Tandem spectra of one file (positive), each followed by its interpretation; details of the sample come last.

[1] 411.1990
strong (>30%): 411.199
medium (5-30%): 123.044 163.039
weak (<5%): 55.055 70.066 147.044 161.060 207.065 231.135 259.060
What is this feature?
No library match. Formula: undetermined. Neutral losses: C6H12O6 to 231.135. Low-mass fragments fit 123.044 C7H7O2+. CE 27.5.

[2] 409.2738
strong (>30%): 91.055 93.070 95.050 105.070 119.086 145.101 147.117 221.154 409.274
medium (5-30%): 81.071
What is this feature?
C27H37O3+; most likely C27H36O3 as [M+H]+. No structure assigned. Confidence 0.80. CE 27.5.
Chance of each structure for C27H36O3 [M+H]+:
  Apo-10'-violaxanthal, CC(C=CC=O)=CC=CC=C(C)C=CC=C(C)C=CC12OC1(C)CC(O)CC2(C)C: 0.23
  CC(C=CC=O)=CC=CC=C(C)C=CC=C(C)C1C=C2C(C)(C)CC(O)CC2(C)O1 (in silico): 0.05
  CC(=O)CCCC(C)(C)C(=O)C=CC(C)=CC=CC(C)=CC=CC=C(C)C=CC=O: 0.03
  none of these: 0.69
Peak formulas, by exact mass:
  81.071 C6H9+
  91.055 C7H7+
  93.070 C7H9+
  95.050 C6H7O+
  105.070 C8H9+
  119.086 C9H11+
  145.101 C11H13+
  147.117 C11H15+
  221.154 C14H21O2+
  409.274 precursor

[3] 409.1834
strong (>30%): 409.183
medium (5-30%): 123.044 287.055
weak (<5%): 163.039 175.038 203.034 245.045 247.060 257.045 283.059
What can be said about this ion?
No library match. Formula: undetermined. Low-mass fragments fit 123.044 C7H7O2+. CE 27.5.

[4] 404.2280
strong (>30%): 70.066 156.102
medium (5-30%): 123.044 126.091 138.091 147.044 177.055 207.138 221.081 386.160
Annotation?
Ion formula probably C19H34NO8+. Confidence 0.78. CE 27.5.
Peak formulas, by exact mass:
  123.044 C7H7O2+
  147.044 C9H7O2+
  156.102 C8H14NO2+
  177.055 C10H9O3+
  207.138 C13H19O2+
  221.081 C12H13O4+

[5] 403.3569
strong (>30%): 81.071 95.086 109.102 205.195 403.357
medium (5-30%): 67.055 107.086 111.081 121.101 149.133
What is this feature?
C27H47O2+; most likely C27H46O2 as [M+H]+. No structure assigned. Confidence 0.72. CE 27.5.
Peak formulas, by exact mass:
  67.055 C5H7+
  81.071 C6H9+
  95.086 C7H11+
  107.086 C8H11+
  109.102 C8H13+
  111.081 C7H11O+
  121.101 C9H13+
  149.133 C11H17+
  205.195 C15H25+
  403.357 precursor

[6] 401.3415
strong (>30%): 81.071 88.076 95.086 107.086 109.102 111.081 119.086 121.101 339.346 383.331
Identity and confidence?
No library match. Formula: undetermined. Neutral losses: H2O to 383.331. Low-mass fragments fit 121.101 C9H13+, 119.086 C9H11+, 111.081 C7H11O+, 109.102 C8H13+, 107.086 C8H11+, 95.086 C7H11+, 88.076 C4H10NO+. CE 27.5.

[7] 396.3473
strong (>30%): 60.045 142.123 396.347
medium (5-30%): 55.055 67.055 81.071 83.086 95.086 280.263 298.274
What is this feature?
Probably Cer 24:2;O2, C24H45NO3, as [M+H]+. Confidence 0.71. CE 27.5.
Peak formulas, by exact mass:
  55.055 C4H7+
  60.045 C2H6NO+
  67.055 C5H7+
  81.071 C6H9+
  83.086 C6H11+
  95.086 C7H11+
  142.123 C8H16NO+
  280.263 C18H34NO+
  298.274 C18H36NO2+
  396.347 precursor

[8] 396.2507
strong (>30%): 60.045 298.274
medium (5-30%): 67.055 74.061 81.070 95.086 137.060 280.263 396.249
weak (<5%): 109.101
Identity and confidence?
A weak lead: SPBP 18:1;O3, C18H38NO6P, [M+H]+. Confidence 0.51. CE 27.5.
Peak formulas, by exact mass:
  60.045 C2H6NO+
  67.055 C5H7+
  74.061 C3H8NO+
  81.070 C6H9+
  95.086 C7H11+
  109.101 C8H13+
  137.060 C8H9O2+
  298.274 C18H36NO2+
  396.249 precursor

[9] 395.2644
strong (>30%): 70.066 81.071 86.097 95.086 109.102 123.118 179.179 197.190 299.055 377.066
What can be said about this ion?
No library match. Formula: undetermined. Low-mass fragments fit 109.102 C8H13+, 86.097 C5H12N+. CE 27.5.

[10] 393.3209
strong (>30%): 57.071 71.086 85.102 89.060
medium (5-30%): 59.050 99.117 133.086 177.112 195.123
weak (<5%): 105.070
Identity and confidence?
Tentatively 2-[2-[2-[2-(2-undecoxyethoxy)ethoxy]ethoxy]ethoxy]ethanol, CCCCCCCCCCCOCCOCCOCCOCCOCCO or a related isomer (C21H44O6, [M+H]+). Likely class: Organooxygen compounds. Confidence 0.67. CE 27.5.
Chance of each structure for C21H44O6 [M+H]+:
  2-[2-[2-[2-(2-undecoxyethoxy)ethoxy]ethoxy]ethoxy]ethanol, CCCCCCCCCCCOCCOCCOCCOCCOCCO: 0.67
  none of these: 0.33
Peak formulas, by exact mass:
  57.071 C4H9+
  59.050 C3H7O+
  71.086 C5H11+
  85.102 C6H13+
  99.117 C7H15+
  105.070 C8H9+
  195.123 C8H19O5+

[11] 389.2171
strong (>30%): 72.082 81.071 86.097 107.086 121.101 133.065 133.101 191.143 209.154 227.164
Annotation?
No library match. Formula: undetermined. Neutral losses: C6H10O5 to 227.164, C6H12O6 to 209.154. Low-mass fragments fit 133.101 C10H13+, 121.101 C9H13+, 107.086 C8H11+. CE 27.5.

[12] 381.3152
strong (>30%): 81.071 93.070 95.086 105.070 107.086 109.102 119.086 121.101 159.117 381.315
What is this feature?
Ion formula probably C27H41O+. Confidence 0.76. CE 27.5.
Peak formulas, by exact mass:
  81.071 C6H9+
  93.070 C7H9+
  95.086 C7H11+
  105.070 C8H9+
  107.086 C8H11+
  109.102 C8H13+
  119.086 C9H11+
  121.101 C9H13+
  159.117 C12H15+
  381.315 precursor

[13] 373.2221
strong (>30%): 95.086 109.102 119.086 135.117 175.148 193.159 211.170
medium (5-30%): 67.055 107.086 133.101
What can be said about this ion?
C19H33O7+; most likely C19H32O7 as [M+H]+. No structure assigned. Likely class: Fatty Acyls. Confidence 0.96. CE 27.5.
Chance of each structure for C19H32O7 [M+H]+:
  CC1=CC(=O)CC(C)(C)C1CCC(C)OC1OC(CO)C(O)C(O)C1O: 0.12
  none of these: 0.88
Peak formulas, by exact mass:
  67.055 C5H7+
  95.086 C7H11+
  107.086 C8H11+
  109.102 C8H13+
  119.086 C9H11+
  133.101 C10H13+
  135.117 C10H15+
  175.148 C13H19+
  193.159 C13H21O+
  211.170 C13H23O2+

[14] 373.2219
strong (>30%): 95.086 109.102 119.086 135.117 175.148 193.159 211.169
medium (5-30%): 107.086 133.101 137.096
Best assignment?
C19H33O7+; most likely C19H32O7 as [M+H]+. No structure assigned. Likely class: Fatty Acyls. Confidence 0.97. CE 27.5.
Chance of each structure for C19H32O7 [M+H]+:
  CC1=CC(=O)CC(C)(C)C1CCC(C)OC1OC(CO)C(O)C(O)C1O: 0.12
  none of these: 0.88
Peak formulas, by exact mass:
  95.086 C7H11+
  107.086 C8H11+
  109.102 C8H13+
  119.086 C9H11+
  133.101 C10H13+
  135.117 C10H15+
  137.096 C9H13O+
  175.148 C13H19+
  193.159 C13H21O+
  211.169 C13H23O2+

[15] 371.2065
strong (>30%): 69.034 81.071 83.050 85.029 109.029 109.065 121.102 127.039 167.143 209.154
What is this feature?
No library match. Formula: undetermined. Neutral losses: C6H10O5 to 209.154. Low-mass fragments fit 167.143 C11H19O+, 127.039 C6H7O3+, 121.102 C9H13+, 109.065 C7H9O+, 109.029 C6H5O2+. CE 27.5.

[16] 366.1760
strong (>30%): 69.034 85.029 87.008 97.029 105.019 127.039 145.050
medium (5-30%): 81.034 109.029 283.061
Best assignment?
Tentatively CCC=CCCOC1OC(COC(=O)CC(=O)O)C(O)C(O)C1O or a related isomer (C15H24O9, [M+NH4]+). Confidence 0.51. CE 27.5.
Chance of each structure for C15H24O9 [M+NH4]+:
  CCC=CCCOC1OC(COC(=O)CC(=O)O)C(O)C(O)C1O: 0.43
  none of these: 0.57
Peak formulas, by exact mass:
  69.034 C4H5O+
  81.034 C5H5O+
  85.029 C4H5O2+
  87.008 C3H3O3+
  97.029 C5H5O2+
  105.019 C3H5O4+
  109.029 C6H5O2+
  127.039 C6H7O3+
  145.050 C6H9O4+

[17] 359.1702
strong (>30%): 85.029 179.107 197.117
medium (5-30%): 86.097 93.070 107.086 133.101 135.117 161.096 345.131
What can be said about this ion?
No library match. Formula: undetermined. Neutral losses: C6H10O5 to 197.117, C6H12O6 to 179.107. Low-mass fragments fit 161.096 C11H13O+, 135.117 C10H15+, 133.101 C10H13+, 107.086 C8H11+, 93.070 C7H9+. CE 27.5.

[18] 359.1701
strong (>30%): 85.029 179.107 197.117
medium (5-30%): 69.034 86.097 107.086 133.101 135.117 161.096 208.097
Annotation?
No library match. Formula: undetermined. Neutral losses: C6H10O5 to 197.117, C6H12O6 to 179.107. Low-mass fragments fit 135.117 C10H15+, 133.101 C10H13+, 107.086 C8H11+. CE 27.5.

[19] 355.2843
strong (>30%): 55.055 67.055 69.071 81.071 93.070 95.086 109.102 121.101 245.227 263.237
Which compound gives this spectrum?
C21H39O4+; most likely C21H38O4 as [M+H]+. No structure assigned. Confidence 0.96. CE 27.5.
Peak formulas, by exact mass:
  55.055 C4H7+
  67.055 C5H7+
  69.071 C5H9+
  81.071 C6H9+
  93.070 C7H9+
  95.086 C7H11+
  109.102 C8H13+
  121.101 C9H13+
  245.227 C18H29+
  263.237 C18H31O+

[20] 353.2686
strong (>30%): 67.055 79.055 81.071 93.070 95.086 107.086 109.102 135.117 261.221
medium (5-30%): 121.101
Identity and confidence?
A weak lead: MG 18:3, C21H36O4, [M+H]+. Confidence 0.57. CE 27.5.
Peak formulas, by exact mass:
  67.055 C5H7+
  79.055 C6H7+
  81.071 C6H9+
  93.070 C7H9+
  95.086 C7H11+
  107.086 C8H11+
  109.102 C8H13+
  121.101 C9H13+
  135.117 C10H15+
  261.221 C18H29O+

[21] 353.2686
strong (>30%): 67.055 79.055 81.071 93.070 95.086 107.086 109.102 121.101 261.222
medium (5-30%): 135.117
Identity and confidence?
A weak lead: MG 18:3, C21H36O4, [M+H]+. Confidence 0.57. CE 27.5.
Peak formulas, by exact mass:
  67.055 C5H7+
  79.055 C6H7+
  81.071 C6H9+
  93.070 C7H9+
  95.086 C7H11+
  107.086 C8H11+
  109.102 C8H13+
  121.101 C9H13+
  135.117 C10H15+
  261.222 C18H29O+

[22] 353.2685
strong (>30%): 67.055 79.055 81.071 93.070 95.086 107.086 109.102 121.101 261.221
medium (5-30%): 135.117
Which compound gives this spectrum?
A weak lead: MG 18:3, C21H36O4, [M+H]+. Confidence 0.57. CE 27.5.
Peak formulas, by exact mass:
  67.055 C5H7+
  79.055 C6H7+
  81.071 C6H9+
  93.070 C7H9+
  95.086 C7H11+
  107.086 C8H11+
  109.102 C8H13+
  121.101 C9H13+
  135.117 C10H15+
  261.221 C18H29O+

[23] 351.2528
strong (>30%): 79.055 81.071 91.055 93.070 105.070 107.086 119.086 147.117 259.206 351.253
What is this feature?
C21H35O4+; most likely C21H34O4 as [M+H]+. No structure assigned. Confidence 0.93. CE 27.5.
Peak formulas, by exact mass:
  79.055 C6H7+
  81.071 C6H9+
  91.055 C7H7+
  93.070 C7H9+
  105.070 C8H9+
  107.086 C8H11+
  119.086 C9H11+
  147.117 C11H15+
  259.206 C18H27O+
  351.253 precursor

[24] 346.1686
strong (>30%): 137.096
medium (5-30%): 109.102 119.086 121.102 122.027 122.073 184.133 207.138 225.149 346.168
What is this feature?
Ion formula probably C16H28NO5S+. This spectrum alone may not be enough to confirm it. Confidence 0.53. CE 27.5.
Peak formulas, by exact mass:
  109.102 C8H13+
  119.086 C9H11+
  121.102 C9H13+
  122.027 C3H8NO2S+
  137.096 C9H13O+
  184.133 C10H18NO2+
  207.138 C13H19O2+
  225.149 C13H21O3+
  346.168 precursor

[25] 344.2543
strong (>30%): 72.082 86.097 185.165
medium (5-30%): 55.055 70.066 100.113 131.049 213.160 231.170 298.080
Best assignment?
Tentatively Val-Leu-Ile, CCC(C)C(NC(=O)C(CC(C)C)NC(=O)C(N)C(C)C)C(=O)O or a related isomer (C17H33N3O4, [M+H]+). Likely class: Polypeptides. Confidence 0.51. CE 27.5.
Chance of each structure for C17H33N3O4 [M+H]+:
  Val-Ile-Ile, CCC(C)C(NC(=O)C(NC(=O)C(N)C(C)C)C(C)CC)C(=O)O: 0.06
  Val-Ile-Leu, CCC(C)C(NC(=O)C(N)C(C)C)C(=O)NC(CC(C)C)C(=O)O: 0.04
  Val-Leu-Ile, CCC(C)C(NC(=O)C(CC(C)C)NC(=O)C(N)C(C)C)C(=O)O: 0.03
  none of these: 0.87
Peak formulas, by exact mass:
  55.055 C4H7+
  70.066 C4H8N+
  72.082 C4H10N+
  86.097 C5H12N+
  100.113 C6H14N+
  131.049 C9H7O+
  185.165 C10H21N2O+
  213.160 C11H21N2O2+
  231.170 C11H23N2O3+

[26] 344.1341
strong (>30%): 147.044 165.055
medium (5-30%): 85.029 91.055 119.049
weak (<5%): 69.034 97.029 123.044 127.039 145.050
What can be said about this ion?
Tentatively Coumaroyl Hexoside, O=C(C=Cc1ccc(O)cc1)OC1OC(CO)C(O)C(O)C1O or a related isomer (C15H18O8, [M+NH4]+). Likely class: Cinnamic acids and derivatives. Confidence 0.55. CE 27.5.
Chance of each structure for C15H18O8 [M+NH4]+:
  Coumaroyl Hexoside, O=C(C=Cc1ccc(O)cc1)OC1OC(CO)C(O)C(O)C1O: 0.55
  O=C(C=Cc1ccccc1O)OC1OC(CO)C(O)C(O)C1O: 0.05
  O=C(C=Cc1ccc(O)cc1)OCC1OC(O)C(O)C(O)C1O: 0.04
  O=C(O)C=Cc1ccc(OC2OC(CO)C(O)C(O)C2O)cc1: 0.04
  none of these: 0.32
Peak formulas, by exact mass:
  85.029 C4H5O2+
  91.055 C7H7+
  119.049 C8H7O+
  147.044 C9H7O2+
  165.055 C9H9O3+

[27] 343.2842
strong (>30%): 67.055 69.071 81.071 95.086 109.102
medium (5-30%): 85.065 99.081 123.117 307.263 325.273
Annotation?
C20H39O4+; most likely C20H38O4 as [M+H]+. No structure assigned. Confidence 0.74. CE 27.5.
Peak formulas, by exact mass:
  67.055 C5H7+
  69.071 C5H9+
  81.071 C6H9+
  85.065 C5H9O+
  95.086 C7H11+
  99.081 C6H11O+
  109.102 C8H13+
  123.117 C9H15+
  307.263 C20H35O2+
  325.273 C20H37O3+

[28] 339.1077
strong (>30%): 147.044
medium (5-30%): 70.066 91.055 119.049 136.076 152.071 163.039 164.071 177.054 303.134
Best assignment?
C16H19O8+; most likely C16H18O8 as [M+H]+. No structure assigned. Confidence 0.89. CE 27.5.
Peak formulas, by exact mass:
  91.055 C7H7+
  119.049 C8H7O+
  147.044 C9H7O2+
  163.039 C9H7O3+
  177.054 C10H9O3+

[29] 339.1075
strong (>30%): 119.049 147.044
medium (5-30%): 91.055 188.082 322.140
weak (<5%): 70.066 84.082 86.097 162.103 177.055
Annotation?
Tentatively 4-P-Coumaroylquinic acid, O=C(C=Cc1ccc(O)cc1)OC1C(O)CC(O)(C(=O)O)CC1O or a related isomer (C16H18O8, [M+H]+). Confidence 0.56. CE 27.5.
Chance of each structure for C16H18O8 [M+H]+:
  O=C(C=Cc1ccc(O)cc1)OC1CC(O)(C(=O)O)CC(O)C1O: 0.30
  4-P-Coumaroylquinic acid, O=C(C=Cc1ccc(O)cc1)OC1C(O)CC(O)(C(=O)O)CC1O: 0.12
  none of these: 0.58
Peak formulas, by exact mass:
  91.055 C7H7+
  119.049 C8H7O+
  147.044 C9H7O2+
  177.055 C10H9O3+

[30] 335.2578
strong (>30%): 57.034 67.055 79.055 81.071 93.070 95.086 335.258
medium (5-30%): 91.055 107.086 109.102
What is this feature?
A weak lead: MG 18:3, C21H36O4, [M+H-H2O]+. Confidence 0.60. CE 27.5.
Peak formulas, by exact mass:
  57.034 C3H5O+
  67.055 C5H7+
  79.055 C6H7+
  81.071 C6H9+
  91.055 C7H7+
  93.070 C7H9+
  95.086 C7H11+
  107.086 C8H11+
  109.102 C8H13+
  335.258 precursor

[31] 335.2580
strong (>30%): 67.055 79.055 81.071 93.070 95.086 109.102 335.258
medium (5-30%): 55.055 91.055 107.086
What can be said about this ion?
A weak lead: MG 18:3, C21H36O4, [M+H-H2O]+. Confidence 0.60. CE 27.5.
Peak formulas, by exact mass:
  55.055 C4H7+
  67.055 C5H7+
  79.055 C6H7+
  81.071 C6H9+
  91.055 C7H7+
  93.070 C7H9+
  95.086 C7H11+
  107.086 C8H11+
  109.102 C8H13+
  335.258 precursor

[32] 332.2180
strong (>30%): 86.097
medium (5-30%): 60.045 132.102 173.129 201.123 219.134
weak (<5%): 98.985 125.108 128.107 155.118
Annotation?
Tentatively Leu-Ser-Ile, CCC(C)C(NC(=O)C(CO)NC(=O)C(N)CC(C)C)C(=O)O or a related isomer (C15H29N3O5, [M+H]+). Confidence 0.51. CE 27.5.
Chance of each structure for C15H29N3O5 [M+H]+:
  Ile-Ser-Ile, CCC(C)C(N)C(=O)NC(CO)C(=O)NC(C(=O)O)C(C)CC: 0.11
  Leu-Ser-Leu, CC(C)CC(N)C(=O)NC(CO)C(=O)NC(CC(C)C)C(=O)O: 0.06
  Ile-Ser-Leu, CCC(C)C(N)C(=O)NC(CO)C(=O)NC(CC(C)C)C(=O)O: 0.04
  Leu-Ser-Ile, CCC(C)C(NC(=O)C(CO)NC(=O)C(N)CC(C)C)C(=O)O: 0.04
  none of these: 0.75
Peak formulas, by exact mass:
  60.045 C2H6NO+
  86.097 C5H12N+
  132.102 C6H14NO2+
  173.129 C8H17N2O2+
  201.123 C9H17N2O3+
  219.134 C9H19N2O4+

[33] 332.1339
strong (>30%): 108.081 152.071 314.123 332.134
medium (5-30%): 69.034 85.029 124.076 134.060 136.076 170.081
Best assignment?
Tentatively Pyridoxine + O-Hex, Cc1ncc(COC2OC(CO)C(O)C(O)C2O)c(CO)c1O or a related isomer (C14H21NO8, [M+H]+). Likely class: Pyridines and derivatives. Confidence 0.68. CE 27.5.
Chance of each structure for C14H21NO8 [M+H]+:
  Pyridoxine + O-Hex, Cc1ncc(COC2OC(CO)C(O)C(O)C2O)c(CO)c1O: 0.24
  Cc1ncc(COCC2OC(O)C(O)C(O)C2O)c(CO)c1O: 0.06
  Cc1ncc(COC2(CO)OC(CO)C(O)C2O)c(CO)c1O: 0.04
  none of these: 0.66
Peak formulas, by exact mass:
  69.034 C4H5O+
  85.029 C4H5O2+
  108.081 C7H10N+
  124.076 C7H10NO+
  134.060 C8H8NO+
  136.076 C8H10NO+
  152.071 C8H10NO2+
  170.081 C8H12NO3+
  314.123 C14H20NO7+
  332.134 precursor

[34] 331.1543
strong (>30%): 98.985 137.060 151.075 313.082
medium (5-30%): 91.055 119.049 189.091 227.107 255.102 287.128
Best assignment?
C19H23O5+; most likely C19H22O5 as [M+H]+. No structure assigned. Confidence 0.84. CE 27.5.
Peak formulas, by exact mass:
  91.055 C7H7+
  119.049 C8H7O+
  137.060 C8H9O2+
  151.075 C9H11O2+
  189.091 C12H13O2+
  227.107 C15H15O2+
  255.102 C16H15O3+
  287.128 C17H19O4+

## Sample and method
Study organism: Tamarindus indica
Instrument: Q Exactive
Study: Reference metabolome of Tamarindus indica, several tissues, redundant spectra removed
